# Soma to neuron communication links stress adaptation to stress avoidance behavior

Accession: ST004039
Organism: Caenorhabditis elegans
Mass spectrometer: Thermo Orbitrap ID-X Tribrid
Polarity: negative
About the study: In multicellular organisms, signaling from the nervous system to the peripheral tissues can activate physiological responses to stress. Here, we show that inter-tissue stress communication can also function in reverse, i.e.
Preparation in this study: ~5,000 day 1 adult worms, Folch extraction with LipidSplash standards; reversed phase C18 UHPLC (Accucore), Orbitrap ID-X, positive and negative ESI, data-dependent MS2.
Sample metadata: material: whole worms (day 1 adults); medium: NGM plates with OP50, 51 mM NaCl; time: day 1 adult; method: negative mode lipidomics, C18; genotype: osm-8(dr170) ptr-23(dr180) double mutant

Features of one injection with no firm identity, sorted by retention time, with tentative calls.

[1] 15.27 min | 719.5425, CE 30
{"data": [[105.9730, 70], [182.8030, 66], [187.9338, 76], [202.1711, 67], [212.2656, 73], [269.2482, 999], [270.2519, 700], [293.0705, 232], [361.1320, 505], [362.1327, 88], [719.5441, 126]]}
Composition C39H77NO8P-; not identified further. What was isolated is the M+1 isotope of that ion. The spectrum may be mixed.

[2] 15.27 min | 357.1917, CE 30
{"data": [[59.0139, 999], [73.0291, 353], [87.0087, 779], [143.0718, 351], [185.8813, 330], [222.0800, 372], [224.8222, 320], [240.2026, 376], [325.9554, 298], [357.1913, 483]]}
Composition C18H29O7-; not identified further. This scan alone may not settle the call. (p = 0.94) The spectrum may be mixed.
Peak assignments: m/z 59.0139 C2H3O2-; m/z 73.0291 C3H5O2-; m/z 87.0087 C3H3O3-; m/z 143.0718 C7H11O3-; m/z 357.1913 precursor

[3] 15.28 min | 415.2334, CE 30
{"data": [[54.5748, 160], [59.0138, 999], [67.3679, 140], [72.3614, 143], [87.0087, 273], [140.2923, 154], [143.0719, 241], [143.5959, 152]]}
Composition C21H35O8-; not identified further. (p = 0.98) The spectrum may be mixed.
Peak assignments: m/z 59.0138 C2H3O2-; m/z 87.0087 C3H3O3-; m/z 143.0719 C7H11O3-

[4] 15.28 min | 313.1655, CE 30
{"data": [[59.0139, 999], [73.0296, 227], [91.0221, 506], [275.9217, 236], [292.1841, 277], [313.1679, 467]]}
Tentative composition C16H25O6-. (p = 0.72) The spectrum may be mixed.
Peak assignments: m/z 59.0139 C2H3O2-; m/z 73.0296 C3H5O2-; m/z 313.1679 precursor

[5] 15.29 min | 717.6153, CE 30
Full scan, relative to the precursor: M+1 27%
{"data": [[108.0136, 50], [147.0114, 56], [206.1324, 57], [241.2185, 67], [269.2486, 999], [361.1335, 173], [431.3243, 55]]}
Tentative composition C42H83O8-. What was isolated is the M+2 isotope of that ion. (p = 0.64)

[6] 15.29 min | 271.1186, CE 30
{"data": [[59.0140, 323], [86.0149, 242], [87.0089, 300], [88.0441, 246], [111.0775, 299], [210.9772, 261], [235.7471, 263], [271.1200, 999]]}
Composition C13H19O6-; not identified further. This scan alone may not settle the call. The spectrum may be mixed.

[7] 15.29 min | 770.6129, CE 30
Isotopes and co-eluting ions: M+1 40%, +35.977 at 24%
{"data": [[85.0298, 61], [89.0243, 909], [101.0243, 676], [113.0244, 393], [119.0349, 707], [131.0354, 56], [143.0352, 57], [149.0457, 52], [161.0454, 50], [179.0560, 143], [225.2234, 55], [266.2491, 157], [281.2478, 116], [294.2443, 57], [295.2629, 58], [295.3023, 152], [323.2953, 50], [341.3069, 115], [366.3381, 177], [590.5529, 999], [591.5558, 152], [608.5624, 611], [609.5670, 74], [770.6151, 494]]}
C44H84NO9-; most likely C44H85NO9 as [M-H]-. No structure assigned. (p = 0.89).
Peak assignments: m/z 85.0298 C4H5O2-; m/z 89.0243 C3H5O3-; m/z 101.0243 C4H5O3-; m/z 113.0244 C5H5O3-; m/z 119.0349 C4H7O4-; m/z 131.0354 C5H7O4-; m/z 143.0352 C6H7O4-; m/z 149.0457 C5H9O5-; m/z 161.0454 C6H9O5-; m/z 179.0560 C6H11O6-; m/z 225.2234 C15H29O-; m/z 266.2491 C17H32NO-; m/z 281.2478 C18H33O2-; m/z 294.2443 C18H32NO2-; m/z 323.2953 C21H39O2-; m/z 341.3069 C21H41O3-; m/z 366.3381 C23H44NO2-; m/z 590.5529 C38H72NO3-; m/z 608.5624 C38H74NO4-; m/z 770.6151 precursor

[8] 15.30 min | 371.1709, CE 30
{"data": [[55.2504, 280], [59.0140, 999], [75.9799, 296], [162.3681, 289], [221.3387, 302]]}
Composition C18H27O8-; not identified further. This scan alone may not settle the call. (p = 0.94) The spectrum may be mixed.
Peak assignments: m/z 59.0140 C2H3O2-
